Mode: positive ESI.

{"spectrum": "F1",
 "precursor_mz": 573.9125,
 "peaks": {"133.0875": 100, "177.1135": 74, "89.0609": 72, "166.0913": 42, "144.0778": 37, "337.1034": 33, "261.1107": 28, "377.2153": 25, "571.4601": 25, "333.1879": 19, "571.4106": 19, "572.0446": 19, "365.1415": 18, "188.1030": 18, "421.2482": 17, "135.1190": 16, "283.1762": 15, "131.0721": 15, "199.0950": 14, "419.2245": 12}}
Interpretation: Fragments with one fitting formula: 135.1190 C10H15+, 89.0609 C4H9O2+. Eluted at 9.1 min.

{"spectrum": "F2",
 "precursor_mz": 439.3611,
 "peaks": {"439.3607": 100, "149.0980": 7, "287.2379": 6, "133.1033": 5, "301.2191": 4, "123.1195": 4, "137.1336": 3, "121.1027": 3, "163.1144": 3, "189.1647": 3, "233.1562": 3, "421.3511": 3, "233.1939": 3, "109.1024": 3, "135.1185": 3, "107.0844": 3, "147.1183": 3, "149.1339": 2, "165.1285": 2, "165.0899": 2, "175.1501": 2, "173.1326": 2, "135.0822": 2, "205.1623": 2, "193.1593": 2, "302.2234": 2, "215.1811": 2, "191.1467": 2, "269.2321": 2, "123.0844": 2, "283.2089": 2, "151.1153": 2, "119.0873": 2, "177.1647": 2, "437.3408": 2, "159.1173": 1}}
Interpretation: Ion C30H47O2+, likely [M+H]+ of C30H46O2; structure open. Eluted at 9.1 min.
Peaks:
  m/z 109.1024 C8H13+
  m/z 119.0873 C9H11+
  m/z 121.1027 C9H13+
  m/z 133.1033 C10H13+
  m/z 135.0822 C9H11O+
  m/z 135.1185 C10H15+
  m/z 137.1336 C10H17+
  m/z 147.1183 C11H15+
  m/z 149.0980 C10H13O+
  m/z 149.1339 C11H17+
  m/z 159.1173 C12H15+
  m/z 165.1285 C11H17O+
  m/z 173.1326 C13H17+
  m/z 175.1501 C13H19+
  m/z 177.1647 C13H21+
  m/z 189.1647 C14H21+
  m/z 193.1593 C13H21O+
  m/z 215.1811 C16H23+
  m/z 233.1562 C15H21O2+
  m/z 283.2089 C20H27O+
  m/z 287.2379 C20H31O+
  m/z 301.2191 C20H29O2+
  m/z 421.3511 C30H45O+
  m/z 439.3607 precursor

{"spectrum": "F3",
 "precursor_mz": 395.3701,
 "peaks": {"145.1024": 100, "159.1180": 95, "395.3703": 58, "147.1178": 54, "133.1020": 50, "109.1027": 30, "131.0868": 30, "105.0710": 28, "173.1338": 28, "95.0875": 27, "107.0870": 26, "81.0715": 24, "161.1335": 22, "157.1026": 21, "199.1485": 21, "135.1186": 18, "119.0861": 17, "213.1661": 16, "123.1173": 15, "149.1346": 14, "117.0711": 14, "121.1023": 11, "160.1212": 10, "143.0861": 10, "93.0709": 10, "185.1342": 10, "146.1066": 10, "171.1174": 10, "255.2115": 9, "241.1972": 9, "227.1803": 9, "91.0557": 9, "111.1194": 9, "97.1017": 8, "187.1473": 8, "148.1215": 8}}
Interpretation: Ion C29H47+, likely [M+H-2H2O]+ of C29H50O2; structure open. Class: Steroids and steroid derivatives. Eluted at 9.3 min.
Peaks:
  m/z 81.0715 C6H9+
  m/z 91.0557 C7H7+
  m/z 93.0709 C7H9+
  m/z 95.0875 C7H11+
  m/z 97.1017 C7H13+
  m/z 105.0710 C8H9+
  m/z 107.0870 C8H11+
  m/z 109.1027 C8H13+
  m/z 117.0711 C9H9+
  m/z 119.0861 C9H11+
  m/z 121.1023 C9H13+
  m/z 123.1173 C9H15+
  m/z 131.0868 C10H11+
  m/z 133.1020 C10H13+
  m/z 135.1186 C10H15+
  m/z 143.0861 C11H11+
  m/z 145.1024 C11H13+
  m/z 147.1178 C11H15+
  m/z 149.1346 C11H17+
  m/z 157.1026 C12H13+
  m/z 159.1180 C12H15+
  m/z 161.1335 C12H17+
  m/z 171.1174 C13H15+
  m/z 173.1338 C13H17+
  m/z 185.1342 C14H17+
  m/z 199.1485 C15H19+
  m/z 213.1661 C16H21+
  m/z 227.1803 C17H23+
  m/z 241.1972 C18H25+
  m/z 255.2115 C19H27+
  m/z 395.3703 precursor

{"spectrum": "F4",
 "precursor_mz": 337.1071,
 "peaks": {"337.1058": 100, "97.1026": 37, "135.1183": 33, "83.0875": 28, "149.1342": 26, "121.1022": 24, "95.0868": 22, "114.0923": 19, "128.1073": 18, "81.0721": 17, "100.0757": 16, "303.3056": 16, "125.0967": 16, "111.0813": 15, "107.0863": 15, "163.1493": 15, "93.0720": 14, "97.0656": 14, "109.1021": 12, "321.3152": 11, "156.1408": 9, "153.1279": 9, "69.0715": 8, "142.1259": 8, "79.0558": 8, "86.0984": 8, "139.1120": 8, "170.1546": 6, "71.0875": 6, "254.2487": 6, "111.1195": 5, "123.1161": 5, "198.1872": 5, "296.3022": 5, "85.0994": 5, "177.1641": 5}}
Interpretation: Tentative composition C18H18NaO5+. A better scan would help confirm this. Eluted at 9.2 min.

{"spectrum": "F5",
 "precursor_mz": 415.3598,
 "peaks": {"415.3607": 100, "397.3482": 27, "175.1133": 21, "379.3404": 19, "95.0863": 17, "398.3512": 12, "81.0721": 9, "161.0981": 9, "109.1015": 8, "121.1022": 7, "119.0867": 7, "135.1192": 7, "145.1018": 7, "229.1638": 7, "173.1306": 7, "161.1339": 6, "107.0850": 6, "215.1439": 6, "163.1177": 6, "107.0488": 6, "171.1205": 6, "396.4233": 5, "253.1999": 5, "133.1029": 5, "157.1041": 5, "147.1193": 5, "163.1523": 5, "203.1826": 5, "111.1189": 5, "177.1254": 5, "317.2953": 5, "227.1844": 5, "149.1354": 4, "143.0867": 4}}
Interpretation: Ion C28H47O2+, likely [M+H]+ of C28H46O2; structure open. A better scan would help confirm this. Eluted at 9.2 min.
Peaks:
  m/z 95.0863 C7H11+
  m/z 107.0488 C7H7O+
  m/z 107.0850 C8H11+
  m/z 109.1015 C8H13+
  m/z 119.0867 C9H11+
  m/z 121.1022 C9H13+
  m/z 133.1029 C10H13+
  m/z 143.0867 C11H11+
  m/z 145.1018 C11H13+
  m/z 161.0981 C11H13O+
  m/z 161.1339 C12H17+
  m/z 175.1133 C12H15O+
  m/z 215.1439 C15H19O+
  m/z 379.3404 C28H43+
  m/z 397.3482 C28H45O+
  m/z 415.3607 precursor
Structure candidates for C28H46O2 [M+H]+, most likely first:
  CC(C)C(C)CCC(C)C1CCC2C3C(C=O)=C4CC(O)CCC4(C)C3CCC12C, p=16%
  7-Ketocampesterol, CC(C)C(C)CCC(C)C1CCC2C3C(=O)C=C4CC(O)CCC4(C)C3CCC12C, p=13%
  CCC(CCCC1CCC2C3C(=O)C=C4CC(O)CCC4(C)C3CCC12C)C(C)C, p=9%
  CC(CCCC(C)(C)C)C1CCC2C3C(=O)C=C4CC(O)CCC4(C)C3CCC12C, p=5%
  C=C1C(=CC=C2CCCC3(C)C2CCC3C(C)CCC(C)C(C)C)CC(O)CC1O, p=4%
  none of these, p=53%

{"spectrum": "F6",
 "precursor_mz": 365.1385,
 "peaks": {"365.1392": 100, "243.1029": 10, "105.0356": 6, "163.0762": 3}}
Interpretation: Tentative composition C20H22NaO5+. A better scan would help confirm this. Eluted at 9.4 min.
Peaks:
  m/z 105.0356 C7H5O+
  m/z 163.0762 C10H11O2+
  m/z 243.1029 C15H15O3+
  m/z 365.1392 precursor

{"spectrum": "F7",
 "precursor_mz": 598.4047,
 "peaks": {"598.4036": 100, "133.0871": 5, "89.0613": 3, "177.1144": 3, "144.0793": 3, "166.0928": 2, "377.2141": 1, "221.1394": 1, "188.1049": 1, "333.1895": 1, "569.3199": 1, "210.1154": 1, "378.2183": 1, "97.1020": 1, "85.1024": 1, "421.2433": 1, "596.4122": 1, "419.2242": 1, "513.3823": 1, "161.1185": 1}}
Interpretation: Fragments with one fitting formula: 97.1020 C7H13+, 89.0613 C4H9O2+, 85.1024 C6H13+. Eluted at 9.1 min.

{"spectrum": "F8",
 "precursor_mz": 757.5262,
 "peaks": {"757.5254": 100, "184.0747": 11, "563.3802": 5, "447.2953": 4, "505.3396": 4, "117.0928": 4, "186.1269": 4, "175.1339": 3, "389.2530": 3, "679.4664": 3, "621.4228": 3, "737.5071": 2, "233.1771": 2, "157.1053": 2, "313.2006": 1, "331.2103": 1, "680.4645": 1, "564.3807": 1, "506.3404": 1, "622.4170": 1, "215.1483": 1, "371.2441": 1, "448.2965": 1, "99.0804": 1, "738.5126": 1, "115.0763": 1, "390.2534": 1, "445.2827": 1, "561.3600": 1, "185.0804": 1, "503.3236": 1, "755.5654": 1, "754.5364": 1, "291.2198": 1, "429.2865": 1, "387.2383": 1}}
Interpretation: Tentative composition C42H75N2NaO6P+. Another ion of the same compound would help confirm this. Eluted at 9.4 min.
Peaks:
  m/z 99.0804 C6H11O+
  m/z 115.0763 C6H11O2+
  m/z 117.0928 C6H13O2+
  m/z 175.1339 C9H19O3+
  m/z 186.1269 C11H17NNa+
  m/z 387.2383 C17H37N2NaO4P+
  m/z 447.2953 C20H45N2NaO5P+
  m/z 757.5254 precursor

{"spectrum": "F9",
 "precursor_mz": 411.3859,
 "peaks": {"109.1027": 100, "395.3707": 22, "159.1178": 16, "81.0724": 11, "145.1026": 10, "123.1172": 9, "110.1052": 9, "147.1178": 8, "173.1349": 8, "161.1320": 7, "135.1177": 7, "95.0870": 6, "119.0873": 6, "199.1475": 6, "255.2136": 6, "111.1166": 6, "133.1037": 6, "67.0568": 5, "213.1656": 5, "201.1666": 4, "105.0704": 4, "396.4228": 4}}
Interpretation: Ion C26H51O3+, likely [M+H]+ of C26H50O3; structure open. A better scan would help confirm this. Eluted at 9.3 min.
Peaks:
  m/z 95.0870 C7H11+
  m/z 105.0704 C8H9+
  m/z 109.1027 C8H13+
  m/z 111.1166 C8H15+
  m/z 119.0873 C9H11+
  m/z 123.1172 C9H15+
  m/z 135.1177 C10H15+
  m/z 145.1026 C11H13+
  m/z 147.1178 C11H15+
  m/z 159.1178 C12H15+
  m/z 161.1320 C12H17+
  m/z 173.1349 C13H17+
  m/z 201.1666 C15H21+

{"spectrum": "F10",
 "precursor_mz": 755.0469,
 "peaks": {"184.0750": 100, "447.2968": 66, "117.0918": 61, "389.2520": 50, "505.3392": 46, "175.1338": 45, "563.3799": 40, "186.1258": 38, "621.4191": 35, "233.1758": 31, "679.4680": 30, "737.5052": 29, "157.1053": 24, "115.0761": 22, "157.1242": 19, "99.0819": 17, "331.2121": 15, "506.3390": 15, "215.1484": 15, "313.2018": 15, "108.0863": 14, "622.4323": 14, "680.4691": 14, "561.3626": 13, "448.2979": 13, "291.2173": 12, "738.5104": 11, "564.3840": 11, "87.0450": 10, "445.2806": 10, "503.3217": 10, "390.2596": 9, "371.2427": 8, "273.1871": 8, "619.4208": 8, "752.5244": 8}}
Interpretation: Fragments with one fitting formula: 157.1242 C9H17O2+, 99.0819 C6H11O+, 87.0450 C4H7O2+. Eluted at 9.5 min.

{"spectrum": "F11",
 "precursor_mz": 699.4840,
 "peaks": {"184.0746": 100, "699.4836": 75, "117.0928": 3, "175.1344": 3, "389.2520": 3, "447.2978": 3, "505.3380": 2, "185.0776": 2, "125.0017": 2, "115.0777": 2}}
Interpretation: Tentatively the lipid PC 30:4 (C38H68NO8P, [M+H]+). What was isolated is the M+1 isotope of that ion. Eluted at 9.1 min.

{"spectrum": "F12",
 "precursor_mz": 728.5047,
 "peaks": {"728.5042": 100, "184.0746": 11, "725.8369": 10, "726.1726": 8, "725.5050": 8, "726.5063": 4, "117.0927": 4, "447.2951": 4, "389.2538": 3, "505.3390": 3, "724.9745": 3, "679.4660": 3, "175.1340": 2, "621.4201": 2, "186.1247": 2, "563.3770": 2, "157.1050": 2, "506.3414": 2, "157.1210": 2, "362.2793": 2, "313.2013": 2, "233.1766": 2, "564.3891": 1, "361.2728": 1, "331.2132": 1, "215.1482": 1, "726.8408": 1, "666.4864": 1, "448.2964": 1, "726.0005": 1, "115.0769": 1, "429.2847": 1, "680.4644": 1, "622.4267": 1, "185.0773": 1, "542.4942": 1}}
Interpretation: Fragments with one fitting formula: 117.0927 C6H13O2+, 115.0769 C6H11O2+. Eluted at 9.2 min.

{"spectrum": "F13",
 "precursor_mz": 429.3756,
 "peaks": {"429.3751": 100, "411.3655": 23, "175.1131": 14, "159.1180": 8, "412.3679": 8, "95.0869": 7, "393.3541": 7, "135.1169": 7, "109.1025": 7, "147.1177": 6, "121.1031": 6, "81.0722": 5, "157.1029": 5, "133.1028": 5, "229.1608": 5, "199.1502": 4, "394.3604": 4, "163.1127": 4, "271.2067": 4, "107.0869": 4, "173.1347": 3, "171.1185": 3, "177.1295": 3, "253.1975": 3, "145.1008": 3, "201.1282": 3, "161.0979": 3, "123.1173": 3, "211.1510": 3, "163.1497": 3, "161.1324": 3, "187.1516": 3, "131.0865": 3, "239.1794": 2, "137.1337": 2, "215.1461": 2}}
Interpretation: Tentatively CCC(CCC(C)C1CCC2C3C(=O)C=C4CC(O)CCC4(C)C3CCC12C)C(C)C or a related isomer (C29H48O2, [M+H]+). Class: Steroids and steroid derivatives. Eluted at 9.4 min.
Peaks:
  m/z 95.0869 C7H11+
  m/z 107.0869 C8H11+
  m/z 109.1025 C8H13+
  m/z 121.1031 C9H13+
  m/z 123.1173 C9H15+
  m/z 131.0865 C10H11+
  m/z 133.1028 C10H13+
  m/z 135.1169 C10H15+
  m/z 137.1337 C10H17+
  m/z 145.1008 C11H13+
  m/z 147.1177 C11H15+
  m/z 157.1029 C12H13+
  m/z 159.1180 C12H15+
  m/z 161.0979 C11H13O+
  m/z 161.1324 C12H17+
  m/z 163.1127 C11H15O+
  m/z 163.1497 C12H19+
  m/z 171.1185 C13H15+
  m/z 173.1347 C13H17+
  m/z 175.1131 C12H15O+
  m/z 177.1295 C12H17O+
  m/z 199.1502 C15H19+
  m/z 201.1282 C14H17O+
  m/z 211.1510 C16H19+
  m/z 215.1461 C15H19O+
  m/z 229.1608 C16H21O+
  m/z 271.2067 C19H27O+
  m/z 393.3541 C29H45+
  m/z 411.3655 C29H47O+
  m/z 429.3751 precursor
Structure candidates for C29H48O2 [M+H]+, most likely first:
  CCC(CCC(C)C1CCC2C3C(=O)C=C4CC(O)CCC4(C)C3CCC12C)C(C)C, p=24%
  6alpha-hydroxystigmast-4-en-3-one, CCC(CCC(C)C1CCC2C3CC(O)C4=CC(=O)CCC4(C)C3CCC12C)C(C)C, p=10%
  CCC(CCC(C)C1CCC2C3C(C=O)=C4CC(O)CCC4(C)C3CCC12C)C(C)C, p=5%
  none of these, p=61%

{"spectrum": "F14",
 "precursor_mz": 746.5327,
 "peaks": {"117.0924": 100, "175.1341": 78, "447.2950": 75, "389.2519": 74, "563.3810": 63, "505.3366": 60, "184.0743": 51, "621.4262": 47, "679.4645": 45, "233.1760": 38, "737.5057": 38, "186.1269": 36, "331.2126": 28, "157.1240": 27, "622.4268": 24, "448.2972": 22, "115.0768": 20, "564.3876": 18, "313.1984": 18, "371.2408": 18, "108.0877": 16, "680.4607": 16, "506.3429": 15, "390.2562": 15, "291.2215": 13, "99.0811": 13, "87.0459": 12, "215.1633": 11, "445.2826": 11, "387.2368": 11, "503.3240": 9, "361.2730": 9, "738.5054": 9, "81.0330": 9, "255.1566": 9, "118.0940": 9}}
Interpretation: Fragments with one fitting formula: 87.0459 C4H7O2+. Eluted at 9.4 min.

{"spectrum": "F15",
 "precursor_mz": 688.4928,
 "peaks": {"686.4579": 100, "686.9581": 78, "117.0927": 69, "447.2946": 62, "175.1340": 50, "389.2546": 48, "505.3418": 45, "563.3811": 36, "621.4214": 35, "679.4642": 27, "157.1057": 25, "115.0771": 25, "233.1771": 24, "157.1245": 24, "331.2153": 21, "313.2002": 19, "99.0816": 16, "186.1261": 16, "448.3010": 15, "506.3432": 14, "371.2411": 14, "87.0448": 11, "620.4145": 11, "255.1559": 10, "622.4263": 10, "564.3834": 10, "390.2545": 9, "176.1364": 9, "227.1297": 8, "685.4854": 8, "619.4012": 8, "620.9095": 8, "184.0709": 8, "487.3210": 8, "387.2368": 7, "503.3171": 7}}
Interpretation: Fragments with one fitting formula: 157.1245 C9H17O2+, 117.0927 C6H13O2+, 115.0771 C6H11O2+, 87.0448 C4H7O2+. Eluted at 9.1 min.

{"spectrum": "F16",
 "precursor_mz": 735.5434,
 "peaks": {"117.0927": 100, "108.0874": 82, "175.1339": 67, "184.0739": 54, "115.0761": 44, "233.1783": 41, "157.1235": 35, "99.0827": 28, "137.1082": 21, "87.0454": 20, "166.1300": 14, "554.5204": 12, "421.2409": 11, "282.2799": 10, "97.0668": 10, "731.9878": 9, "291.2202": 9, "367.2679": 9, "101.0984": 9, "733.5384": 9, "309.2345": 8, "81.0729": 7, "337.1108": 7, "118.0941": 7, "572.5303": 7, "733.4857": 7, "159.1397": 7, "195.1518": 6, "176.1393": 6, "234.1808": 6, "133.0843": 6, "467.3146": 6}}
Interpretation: Tentative composition C42H76N2O6P+. A better scan would help confirm this. Eluted at 9.5 min.
Peaks:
  m/z 87.0454 C4H7O2+
  m/z 115.0761 C6H11O2+
  m/z 117.0927 C6H13O2+
  m/z 157.1235 C9H17O2+
  m/z 159.1397 C9H19O2+
  m/z 175.1339 C9H19O3+
  m/z 184.0739 C5H15NO4P+
  m/z 282.2799 C18H36NO+
  m/z 367.2679 C25H35O2+

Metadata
Organism: Homo sapiens
Acquired on: maXis
Preparation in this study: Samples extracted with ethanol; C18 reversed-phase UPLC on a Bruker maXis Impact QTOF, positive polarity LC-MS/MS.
Clinical group: healthy late preterm infant
Method: C18 RP-UPLC maXis Impact positive mode
Material: feces
